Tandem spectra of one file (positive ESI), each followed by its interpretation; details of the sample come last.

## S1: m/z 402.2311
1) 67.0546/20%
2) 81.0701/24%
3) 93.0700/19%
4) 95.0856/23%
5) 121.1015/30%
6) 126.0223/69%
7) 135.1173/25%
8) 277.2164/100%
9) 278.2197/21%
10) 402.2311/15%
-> A weak lead: FA 18:3;O amide of taurine, C20H35NO5S, [M+H]+. Estimated probability 0.62. Eluted at 4.5 min.
Peak formulas, by exact mass: 67.0546: C5H7+ | 81.0701: C6H9+ | 93.0700: C7H9+ | 95.0856: C7H11+ | 121.1015: C9H13+ | 126.0223: C2H8NO3S+ | 135.1173: C10H15+ | 277.2164: C18H29O2+ | 402.2311: C20H36NO5S+ precursor

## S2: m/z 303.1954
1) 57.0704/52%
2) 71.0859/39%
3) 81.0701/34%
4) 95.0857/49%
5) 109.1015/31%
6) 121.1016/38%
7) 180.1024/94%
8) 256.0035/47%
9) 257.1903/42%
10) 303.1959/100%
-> Best ion formula, uncertain: C19H27O3+. Estimated probability 0.84. Eluted at 4.8 min.
Possible structures for C19H26O3 [M+H]+ (probability): Allethrin, C=CCC1=C(C)C(OC(=O)C2C(C=C(C)C)C2(C)C)CC1=O 0.11 | something else 0.89
Peak formulas, by exact mass: 57.0704: C4H9+ | 71.0859: C5H11+ | 81.0701: C6H9+ | 95.0857: C7H11+ | 109.1015: C8H13+ | 121.1016: C9H13+ | 257.1903: C18H25O+ | 303.1959: C19H27O3+ precursor

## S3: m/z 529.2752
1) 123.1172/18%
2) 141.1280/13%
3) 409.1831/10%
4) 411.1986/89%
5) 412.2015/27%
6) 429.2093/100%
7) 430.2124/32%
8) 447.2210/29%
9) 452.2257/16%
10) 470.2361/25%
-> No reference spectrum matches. No formula scored well. Low-mass fragments fit 141.1280 C9H17O+, 123.1172 C9H15+. Eluted at 4.6 min.

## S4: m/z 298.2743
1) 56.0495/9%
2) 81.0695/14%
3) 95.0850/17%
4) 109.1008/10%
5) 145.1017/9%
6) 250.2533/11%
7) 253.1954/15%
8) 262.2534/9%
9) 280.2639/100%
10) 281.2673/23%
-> Likely formula C18H35NO2 ([M+H]+, ion C18H36NO2+). This scan alone may not settle the call. Estimated probability 0.76. Eluted at 4.8 min.
Possible structures for C18H35NO2 [M+H]+ (probability): 2-amino-1-hydroxyoctadec-11-en-3-one, CCCCCCC=CCCCCCCCC(=O)C(N)CO 0.28 | CC(=O)C(C)CCCCCCCCC1CCC(O)C(C)N1 0.03 | something else 0.69
Peak formulas, by exact mass: 56.0495: C3H6N+ | 81.0695: C6H9+ | 95.0850: C7H11+ | 109.1008: C8H13+ | 145.1017: C11H13+ | 250.2533: C17H32N+ | 262.2534: C18H32N+ | 280.2639: C18H34NO+

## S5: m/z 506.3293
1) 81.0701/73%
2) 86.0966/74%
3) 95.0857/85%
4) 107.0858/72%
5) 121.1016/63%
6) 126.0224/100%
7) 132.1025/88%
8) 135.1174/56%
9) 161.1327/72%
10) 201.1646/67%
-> [M+H-2H2O]+ of C29H51NO6S; a weak lead is 3alpha,7alpha-dihydroxy-5beta-cholestan-26-oyl taurine, CC(CCCC(C)C1CCC2C3C(O)CC4CC(O)CCC4(C)C3CCC12C)C(=O)NCCS(=O)(=O)O or something close to it. Class: Steroids and steroid derivatives. Estimated probability 0.51. Eluted at 4.6 min.
Possible structures for C29H51NO6S [M+H-2H2O]+ (probability): 3alpha,7alpha-dihydroxy-5beta-cholestan-26-oyl taurine, CC(CCCC(C)C1CCC2C3C(O)CC4CC(O)CCC4(C)C3CCC12C)C(=O)NCCS(=O)(=O)O 0.26 | something else 0.74
Peak formulas, by exact mass: 81.0701: C6H9+ | 86.0966: C5H12N+ | 95.0857: C7H11+ | 107.0858: C8H11+ | 121.1016: C9H13+ | 126.0224: C2H8NO3S+ | 132.1025: C6H14NO2+ | 135.1174: C10H15+ | 161.1327: C12H17+ | 201.1646: C15H21+

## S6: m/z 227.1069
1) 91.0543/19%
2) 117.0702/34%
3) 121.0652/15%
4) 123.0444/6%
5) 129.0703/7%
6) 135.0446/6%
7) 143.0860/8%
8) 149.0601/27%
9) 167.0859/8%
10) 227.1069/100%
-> Tentatively Pinosylvin methyl ether, COc1cc(O)cc(C=Cc2ccccc2)c1 (C15H14O2, [M+H]+). Class: Stilbenes. Estimated probability 0.65. Eluted at 4.8 min.
Possible structures for C15H14O2 [M+H]+ (probability): Pinosylvin methyl ether, COc1cc(O)cc(C=Cc2ccccc2)c1 0.65 | C=C1C(OC)=CC(=O)C1C=Cc1ccccc1 0.04 | 5-methoxy-2-[(E)-2-phenylethenyl]phenol, COc1ccc(C=Cc2ccccc2)c(O)c1 0.03 | something else 0.28
Peak formulas, by exact mass: 91.0543: C7H7+ | 117.0702: C9H9+ | 121.0652: C8H9O+ | 123.0444: C7H7O2+ | 129.0703: C10H9+ | 135.0446: C8H7O2+ | 143.0860: C11H11+ | 149.0601: C9H9O2+ | 167.0859: C13H11+ | 227.1069: C15H15O2+ precursor

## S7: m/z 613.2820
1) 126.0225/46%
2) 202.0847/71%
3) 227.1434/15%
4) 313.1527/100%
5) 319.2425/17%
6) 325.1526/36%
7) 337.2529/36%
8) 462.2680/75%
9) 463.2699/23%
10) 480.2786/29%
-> [M+NH4]+ of C26H45NO10S2; a weak lead is 3-Sulfocholyltaurine, CC(CCC(=O)NCCS(=O)(=O)O)C1CCC2C3C(O)CC4CC(OS(=O)(=O)O)CCC4(C)C3CC(O)C12C or something close to it. Class: Steroids and steroid derivatives. Estimated probability 0.51. Eluted at 4.6 min.
Possible structures for C26H45NO10S2 [M+NH4]+ (probability): 3-Sulfocholyltaurine, CC(CCC(=O)NCCS(=O)(=O)O)C1CCC2C3C(O)CC4CC(OS(=O)(=O)O)CCC4(C)C3CC(O)C12C 0.16 | CC(CCC(=O)NCCS(=O)(=O)O)C1CCC2C3C(OS(=O)(=O)O)CC4CC(O)CCC4(C)C3CC(O)C12C 0.04 | something else 0.80
Peak formulas, by exact mass: 126.0225: C2H8NO3S+ | 227.1434: C16H19O+

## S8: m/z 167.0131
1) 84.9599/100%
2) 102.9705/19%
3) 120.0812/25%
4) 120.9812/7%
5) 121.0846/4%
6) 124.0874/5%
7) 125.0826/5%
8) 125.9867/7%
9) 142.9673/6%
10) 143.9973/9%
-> Probably not a sample metabolite as such: calcium adduct ion, CaC5H7N2O2+. Estimated probability 0.86. Eluted at 4.7 min.

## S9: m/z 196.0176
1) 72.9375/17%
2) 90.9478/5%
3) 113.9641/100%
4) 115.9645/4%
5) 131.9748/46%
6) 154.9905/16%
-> Reads as inorganic or metal-containing ion. Estimated probability 0.80. Eluted at 4.8 min.

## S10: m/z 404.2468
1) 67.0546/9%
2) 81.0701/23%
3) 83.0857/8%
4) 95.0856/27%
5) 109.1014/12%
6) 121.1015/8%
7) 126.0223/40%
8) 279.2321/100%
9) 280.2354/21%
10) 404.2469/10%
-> A weak lead: FA 18:2;O amide of taurine, C20H37NO5S, [M+H]+. Estimated probability 0.68. Eluted at 4.8 min.
Peak formulas, by exact mass: 67.0546: C5H7+ | 81.0701: C6H9+ | 83.0857: C6H11+ | 95.0856: C7H11+ | 109.1014: C8H13+ | 121.1015: C9H13+ | 126.0223: C2H8NO3S+ | 279.2321: C18H31O2+ | 404.2469: C20H38NO5S+ precursor

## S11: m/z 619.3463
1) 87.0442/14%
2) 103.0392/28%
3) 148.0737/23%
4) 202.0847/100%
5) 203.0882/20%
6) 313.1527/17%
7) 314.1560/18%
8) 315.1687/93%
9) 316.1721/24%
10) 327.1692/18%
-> Tentatively Stercobilinogen, CCC1C(=O)NC(Cc2[nH]c(Cc3[nH]c(CC4NC(=O)C(C)C4CC)c(C)c3CCC(=O)O)c(CCC(=O)O)c2C)C1C (C33H48N4O6, [M+Na]+). This scan alone may not settle the call. Estimated probability 0.69. Eluted at 4.5 min.
Possible structures for C33H48N4O6 [M+Na]+ (probability): Stercobilinogen, CCC1C(=O)NC(Cc2[nH]c(Cc3[nH]c(CC4NC(=O)C(C)C4CC)c(C)c3CCC(=O)O)c(CCC(=O)O)c2C)C1C 0.69 | something else 0.31
Peak formulas, by exact mass: 87.0442: C4H7O2+ | 103.0392: C4H7O3+ | 148.0737: C7H11NNaO+ | 202.0847: C10H13NNaO2+ | 314.1560: C22H20NO+ | 315.1687: C16H24N2NaO3+ | 327.1692: C17H24N2NaO3+

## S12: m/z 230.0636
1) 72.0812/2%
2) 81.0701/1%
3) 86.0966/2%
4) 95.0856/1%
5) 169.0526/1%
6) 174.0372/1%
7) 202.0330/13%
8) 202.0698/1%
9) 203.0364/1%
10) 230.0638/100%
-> Likely formula C13H11NOS ([M+H]+, ion C13H12NOS+). Estimated probability 0.87. Eluted at 4.6 min.
Possible structures for C13H11NOS [M+H]+ (probability): CCN1C(=O)c2cccc3c(S)ccc1c23 (in silico) 0.20 | something else 0.80
Peak formulas, by exact mass: 174.0372: C10H8NS+ | 202.0330: C11H8NOS+ | 202.0698: C12H12NS+ | 230.0638: C13H12NOS+ precursor

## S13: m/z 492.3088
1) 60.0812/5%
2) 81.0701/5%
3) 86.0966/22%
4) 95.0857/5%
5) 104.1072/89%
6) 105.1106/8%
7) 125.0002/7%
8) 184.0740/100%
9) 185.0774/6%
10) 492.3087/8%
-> A weak lead: LPC 16:2, C24H46NO7P, [M+H]+. Estimated probability 0.64. Eluted at 4.8 min.
Peak formulas, by exact mass: 60.0812: C3H10N+ | 81.0701: C6H9+ | 86.0966: C5H12N+ | 95.0857: C7H11+ | 104.1072: C5H14NO+ | 125.0002: C2H6O4P+ | 184.0740: C5H15NO4P+ | 492.3087: C24H47NO7P+ precursor

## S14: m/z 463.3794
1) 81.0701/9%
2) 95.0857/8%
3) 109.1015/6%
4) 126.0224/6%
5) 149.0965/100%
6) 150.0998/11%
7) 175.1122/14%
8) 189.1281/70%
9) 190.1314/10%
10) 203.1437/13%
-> Likely formula C29H50O4 ([M+H]+, ion C29H51O4+). Class: Prenol lipids. Estimated probability 0.87. Eluted at 4.7 min.
Peak formulas, by exact mass: 81.0701: C6H9+ | 95.0857: C7H11+ | 109.1015: C8H13+ | 149.0965: C10H13O+ | 175.1122: C12H15O+ | 189.1281: C13H17O+ | 203.1437: C14H19O+

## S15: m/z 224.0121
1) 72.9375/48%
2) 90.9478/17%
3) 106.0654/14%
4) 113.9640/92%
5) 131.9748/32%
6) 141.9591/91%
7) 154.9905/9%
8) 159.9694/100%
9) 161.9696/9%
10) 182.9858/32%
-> Reads as inorganic or metal-containing ion. Estimated probability 0.80. Eluted at 4.8 min.

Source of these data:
Organism or sample type: Mus musculus
Instrument: Q-Exactive
Material: feces
Study: assorted dataset
Tags: hypoxia atherosclerosis sleep apnea
